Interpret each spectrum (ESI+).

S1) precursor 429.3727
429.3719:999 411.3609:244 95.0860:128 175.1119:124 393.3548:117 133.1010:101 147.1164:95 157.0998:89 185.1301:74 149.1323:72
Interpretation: Precursor loses H2O to 411.3609. [M+H]+ of C29H48O2; a weak lead is CCC(CCC(C)C1CCC2C3C(=O)C=C4CC(O)CCC4(C)C3CCC12C)C(C)C or something close to it. Observed at 599 s.

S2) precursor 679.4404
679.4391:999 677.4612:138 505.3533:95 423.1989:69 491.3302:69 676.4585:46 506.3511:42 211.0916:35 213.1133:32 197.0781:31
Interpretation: Ion formula C36H64NaO10+; adduct and structure open. This scan alone may not settle the call. Observed at 566 s.

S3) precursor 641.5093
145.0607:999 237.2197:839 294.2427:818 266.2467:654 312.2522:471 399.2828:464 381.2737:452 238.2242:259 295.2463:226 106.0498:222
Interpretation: Likely formula C36H68N2O7 ([M+H]+, ion C36H69N2O7+). Class: Carboxylic acids and derivatives. Estimated probability 0.98. Observed at 636 s.
Possible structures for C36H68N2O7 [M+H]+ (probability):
  Topostin D (D640), CCCCCCCCCCCCCC(CC(=O)NCC(=O)NC(CO)C(=O)O)OC(=O)CCCCCCCCCCCC(C)C, p=21%
  CC(C)CCCCCCCCCCCC(=O)OC(CCCCCCCCCCC(C)C)CC(=O)NCC(=O)NC(CO)C(=O)O, p=20%
  NAGlySer 15:0/16:0, CCCCCCCCCCCCCCC(=O)OC(CCCCCCCC)CCCCCCC(=O)NCC(=O)NC(CO)C(=O)O, p=13%
  not listed, p=46%

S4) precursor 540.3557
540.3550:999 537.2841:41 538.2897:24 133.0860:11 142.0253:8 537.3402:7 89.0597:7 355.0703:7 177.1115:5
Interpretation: Fragments with one fitting formula: 133.0860 C6H13O3+, 89.0597 C4H9O2+. Often a marker: 133.0860 (polyethylene glycol unit), 89.0597 (polyethylene glycol unit); isomers are possible. Observed at 540 s.

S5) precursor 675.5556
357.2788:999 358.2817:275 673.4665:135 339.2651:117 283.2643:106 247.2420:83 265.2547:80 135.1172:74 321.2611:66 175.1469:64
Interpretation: Likely formula C42H74O6 ([M+H]+, ion C42H75O6+). Class: Steroids and steroid derivatives. Estimated probability 0.87. Observed at 622 s.
Possible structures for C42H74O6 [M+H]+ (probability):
  CCCCCCC(O)CCCCCCCCCCC(=O)OC1CCC2(C)C(CCC3C2CC(O)C2(C)C(C(C)CCC(=O)O)CCC32)C1 (in silico), p=8%
  CCCCCCC(O)CCCCCCCCCCC(=O)OC1CCC2(C)C(C1)CC(O)C1C2CCC2(C)C(C(C)CCC(=O)O)CCC12 (in silico), p=6%
  not listed, p=86%

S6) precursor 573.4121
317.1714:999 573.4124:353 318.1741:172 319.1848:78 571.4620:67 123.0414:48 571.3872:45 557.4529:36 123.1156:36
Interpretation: Likely formula C33H58O6 ([M+Na]+, ion C33H58NaO6+). Estimated probability 0.88. Observed at 614 s.

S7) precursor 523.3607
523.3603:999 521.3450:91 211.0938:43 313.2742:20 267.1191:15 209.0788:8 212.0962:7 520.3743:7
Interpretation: Ion formula C28H52NaO7+; adduct and structure open. Observed at 548 s.

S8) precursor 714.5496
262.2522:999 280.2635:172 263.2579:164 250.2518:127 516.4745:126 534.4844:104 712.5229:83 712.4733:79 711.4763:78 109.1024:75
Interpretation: Precursor loses C6H12O6 to 534.4844. A weak lead: HexCer 34:2;O3, C40H75NO9, [M+H]+. Estimated probability 0.50. Observed at 598 s.

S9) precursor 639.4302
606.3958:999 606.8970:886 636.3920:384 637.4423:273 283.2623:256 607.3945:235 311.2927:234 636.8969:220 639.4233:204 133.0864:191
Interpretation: Fragments with one fitting formula: 133.0864 C6H13O3+. Often a marker: 133.0864 (polyethylene glycol unit); isomers are possible. Observed at 534 s.

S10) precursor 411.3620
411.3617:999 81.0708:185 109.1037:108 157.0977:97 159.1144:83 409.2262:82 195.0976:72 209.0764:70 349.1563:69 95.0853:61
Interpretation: Tentative composition C29H47O+. This scan alone may not settle the call. Observed at 641 s.

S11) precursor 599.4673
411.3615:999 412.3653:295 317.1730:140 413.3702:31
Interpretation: Likely formula C38H62O5 ([M+H]+, ion C38H63O5+). Estimated probability 0.74. Observed at 640 s.
Possible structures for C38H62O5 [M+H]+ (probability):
  CCC(CCC(C)C1CCC2C3C(=O)C=C4CC(OC(=O)CCCCCCCC(=O)O)CCC4(C)C3CCC12C)C(C)C (in silico), p=15%
  not listed, p=85%

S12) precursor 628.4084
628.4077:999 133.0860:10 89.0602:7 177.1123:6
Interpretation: [M+NH4]+ of C30H58O10S; a weak lead is CCCCCCCCC=CCCCCCCCCOCCOCCOCCOCCOCCOC(=O)CS(=O)(=O)O or something close to it. This scan alone may not settle the call. Estimated probability 0.60. Observed at 535 s.
Possible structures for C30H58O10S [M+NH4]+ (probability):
  CCCCCCCCC=CCCCCCCCCOCCOCCOCCOCCOCCOC(=O)CS(=O)(=O)O, p=60%
  not listed, p=40%

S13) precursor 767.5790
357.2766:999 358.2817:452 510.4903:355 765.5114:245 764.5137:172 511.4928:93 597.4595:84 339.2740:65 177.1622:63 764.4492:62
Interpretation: CC(CCC(=O)OC(=O)CCC(C)C1CCC2C3C(O)CC4CC(O)CCC4(C)C3CCC12C)C1CCC2C3C(O)CC4CC(O)CCC4(C)C3CCC12C or a close isomer (C48H78O7, [M+H]+). Observed at 577 s.

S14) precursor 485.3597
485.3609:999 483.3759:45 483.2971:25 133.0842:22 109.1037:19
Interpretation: Ion formula C29H50NaO4+; adduct and structure open. This ion alone may not settle the call. Observed at 531 s.

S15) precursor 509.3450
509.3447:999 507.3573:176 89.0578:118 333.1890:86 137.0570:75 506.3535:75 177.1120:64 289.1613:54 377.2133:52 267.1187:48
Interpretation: No confident match or formula. Observed at 541 s.

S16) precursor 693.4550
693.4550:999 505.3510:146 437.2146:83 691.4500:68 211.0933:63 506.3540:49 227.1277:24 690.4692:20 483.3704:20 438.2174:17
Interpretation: Tentative composition C37H66NaO10+. Observed at 573 s.

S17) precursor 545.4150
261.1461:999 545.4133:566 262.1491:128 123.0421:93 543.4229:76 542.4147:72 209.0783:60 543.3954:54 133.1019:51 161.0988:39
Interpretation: Likely formula C32H58O5 ([M+Na]+, ion C32H58NaO5+). Estimated probability 0.85. Observed at 625 s.
Possible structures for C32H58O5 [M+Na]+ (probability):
  CCCCCCCCCCCCCCCCCC(=O)OC1CCC(C)C23OC(C)C(CC(O)C12C)C3O (in silico), p=4%
  CCCCCCCCCCCCCCCCCC(=O)OC1CCC(O)C2CC(=O)OC(C)CCCCC12 (in silico), p=3%
  CCCCCCCCCCCCCCCCCOC1OC2OC3(C)CCC4C(C)CCC(C1C)C24OO3 (in silico), p=3%
  not listed, p=90%

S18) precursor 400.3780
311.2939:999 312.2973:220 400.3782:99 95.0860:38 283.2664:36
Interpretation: Tentative composition C24H50NO3+. Estimated probability 0.86. Observed at 499 s.
Possible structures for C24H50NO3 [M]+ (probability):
  2-hydroxyethyl-dimethyl-(2-octadecanoyloxyethyl)azanium, CCCCCCCCCCCCCCCCCC(=O)OCC[N+](C)(C)CCO, p=45%
  not listed, p=55%

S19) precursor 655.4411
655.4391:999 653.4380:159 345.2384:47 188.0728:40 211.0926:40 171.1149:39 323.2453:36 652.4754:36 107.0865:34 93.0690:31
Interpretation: Fragments with one fitting formula: 93.0690 C7H9+. Observed at 515 s.

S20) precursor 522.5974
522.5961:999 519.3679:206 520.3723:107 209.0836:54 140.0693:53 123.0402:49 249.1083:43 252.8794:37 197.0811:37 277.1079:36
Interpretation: Ion formula C36H76N+; adduct and structure open. This scan alone may not settle the call. Observed at 572 s.

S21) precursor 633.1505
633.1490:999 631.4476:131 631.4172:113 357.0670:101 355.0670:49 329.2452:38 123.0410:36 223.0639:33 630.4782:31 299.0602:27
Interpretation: Reads as siloxane background ion. This scan alone may not settle the call. Estimated probability 0.93. Observed at 576 s.

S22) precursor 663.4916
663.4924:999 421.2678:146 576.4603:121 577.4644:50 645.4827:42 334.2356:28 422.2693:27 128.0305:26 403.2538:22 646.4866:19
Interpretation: Precursor loses H2O to 645.4827. [M+Na]+ of C36H68N2O7; a weak lead is Topostin D (D640), CCCCCCCCCCCCCC(CC(=O)NCC(=O)NC(CO)C(=O)O)OC(=O)CCCCCCCCCCCC(C)C or something close to it. Class: Carboxylic acids and derivatives. Estimated probability 0.52. Observed at 638 s.
Possible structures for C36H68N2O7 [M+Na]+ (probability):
  CC(C)CCCCCCCCCCCC(=O)OC(CCCCCCCCCCC(C)C)CC(=O)NCC(=O)NC(CO)C(=O)O, p=30%
  Topostin D (D640), CCCCCCCCCCCCCC(CC(=O)NCC(=O)NC(CO)C(=O)O)OC(=O)CCCCCCCCCCCC(C)C, p=11%
  NAGlySer 15:0/16:0, CCCCCCCCCCCCCCC(=O)OC(CCCCCCCC)CCCCCCC(=O)NCC(=O)NC(CO)C(=O)O, p=4%
  CC(C)CCCCCCCCCCCC(CC(=O)NCC(=O)NC(CO)C(=O)O)OC(=O)CCCCCCCCCCC(C)C (in silico), p=3%
  not listed, p=52%

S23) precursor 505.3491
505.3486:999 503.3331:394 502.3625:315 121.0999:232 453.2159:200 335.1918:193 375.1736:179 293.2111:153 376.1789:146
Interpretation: Tentative composition C28H50NaO6+. Observed at 498 s.

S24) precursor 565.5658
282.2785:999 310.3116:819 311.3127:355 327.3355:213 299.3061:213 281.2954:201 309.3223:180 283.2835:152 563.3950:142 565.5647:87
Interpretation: Tentative composition C36H73N2O2+. This scan alone may not settle the call. Estimated probability 0.77. Observed at 583 s.
Possible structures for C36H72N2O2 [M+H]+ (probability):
  N-[2-(hexadecanoylamino)ethyl]octadecanamide, CCCCCCCCCCCCCCCCCC(=O)NCCNC(=O)CCCCCCCCCCCCCCC, p=14%
  N-[4-(hexadecanoylamino)butyl]hexadecanamide, CCCCCCCCCCCCCCCC(=O)NCCCCNC(=O)CCCCCCCCCCCCCCC, p=12%
  not listed, p=74%

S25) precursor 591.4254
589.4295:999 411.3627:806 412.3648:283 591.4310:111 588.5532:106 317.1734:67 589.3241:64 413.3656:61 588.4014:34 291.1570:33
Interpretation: Precursor loses C6H12O6 to 411.3627. Tentative composition C35H59O7+. Observed at 509 s.

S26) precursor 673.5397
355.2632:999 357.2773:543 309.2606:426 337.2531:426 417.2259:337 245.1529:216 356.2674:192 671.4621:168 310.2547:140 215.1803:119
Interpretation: Likely CCCCCCCCC=CCCCCCCCC(=O)OC1CCC2(C)C(C1)CC(O)C1C2CC(O)C2(C)C(C(C)CCC(=O)O)CCC12 or a close isomer (C42H72O6, [M+H]+). This scan alone may not settle the call. Estimated probability 0.71. Observed at 607 s.

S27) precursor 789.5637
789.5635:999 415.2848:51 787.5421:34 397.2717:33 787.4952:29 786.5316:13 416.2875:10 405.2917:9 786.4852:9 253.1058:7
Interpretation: Tentative composition C48H78NaO7+. This scan alone may not settle the call. Observed at 573 s.

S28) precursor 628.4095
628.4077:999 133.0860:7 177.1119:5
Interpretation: [M+NH4]+ of C30H58O10S; a weak lead is CCCCCCCCC=CCCCCCCCCOCCOCCOCCOCCOCCOC(=O)CS(=O)(=O)O or something close to it. This scan alone may not settle the call. Estimated probability 0.60. Observed at 534 s.
Possible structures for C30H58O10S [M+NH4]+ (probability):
  CCCCCCCCC=CCCCCCCCCOCCOCCOCCOCCOCCOC(=O)CS(=O)(=O)O, p=60%
  not listed, p=40%

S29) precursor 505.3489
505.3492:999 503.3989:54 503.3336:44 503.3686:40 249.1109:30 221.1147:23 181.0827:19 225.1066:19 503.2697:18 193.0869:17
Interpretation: Tentative composition C30H49O6+. This scan alone may not settle the call. Observed at 565 s.

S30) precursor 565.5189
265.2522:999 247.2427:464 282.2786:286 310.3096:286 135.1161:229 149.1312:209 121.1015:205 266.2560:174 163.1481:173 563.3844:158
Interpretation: Tentative composition C36H69O4+. Class: Fatty Acyls. Estimated probability 0.79. Observed at 548 s.

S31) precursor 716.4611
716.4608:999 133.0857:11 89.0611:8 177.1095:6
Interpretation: Tentative composition C34H70NO12S+. This scan alone may not settle the call. Observed at 530 s.

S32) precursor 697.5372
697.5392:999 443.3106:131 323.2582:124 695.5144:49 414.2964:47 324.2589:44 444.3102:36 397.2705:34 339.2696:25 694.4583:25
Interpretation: Tentative composition C42H74NaO6+. Class: Steroids and steroid derivatives. This scan alone may not settle the call. Estimated probability 0.72. Observed at 624 s.
Possible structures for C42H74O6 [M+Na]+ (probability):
  CCCCCCC(O)CCCCCCCCCCC(=O)OC1CCC2(C)C(C1)CC(O)C1C2CCC2(C)C(C(C)CCC(=O)O)CCC12 (in silico), p=5%
  CCCCCCC(O)CCCCCCCCCCC(=O)OC1CCC2(C)C(CCC3C2CC(O)C2(C)C(C(C)CCC(=O)O)CCC32)C1 (in silico), p=5%
  not listed, p=90%

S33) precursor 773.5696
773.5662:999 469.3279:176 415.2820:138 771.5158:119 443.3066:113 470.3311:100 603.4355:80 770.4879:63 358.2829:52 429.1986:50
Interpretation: [M+Na]+ of C48H78O6; a weak lead is CC(CCC(=O)O)C1CCC2C3CCC4CC(OC(=O)CCC(C)C5CCC6C7CCC8CC(O)CCC8(C)C7CC(O)C56C)CCC4(C)C3CCC12C or something close to it. This ion alone may not settle the call. Estimated probability 0.50. Observed at 626 s.

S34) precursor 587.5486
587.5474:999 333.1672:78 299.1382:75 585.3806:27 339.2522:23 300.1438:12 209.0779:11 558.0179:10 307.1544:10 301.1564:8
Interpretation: Tentative composition C36H72N2NaO2+. This ion alone may not settle the call. Observed at 574 s.

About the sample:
Sample origin: Homo sapiens
Acquired on: maXis
Preparation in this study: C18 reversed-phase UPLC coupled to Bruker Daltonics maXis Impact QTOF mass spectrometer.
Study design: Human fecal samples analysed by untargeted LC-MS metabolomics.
Material: feces
Method: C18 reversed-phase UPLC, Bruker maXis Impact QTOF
Study: ONR - Human- QTOF
Repository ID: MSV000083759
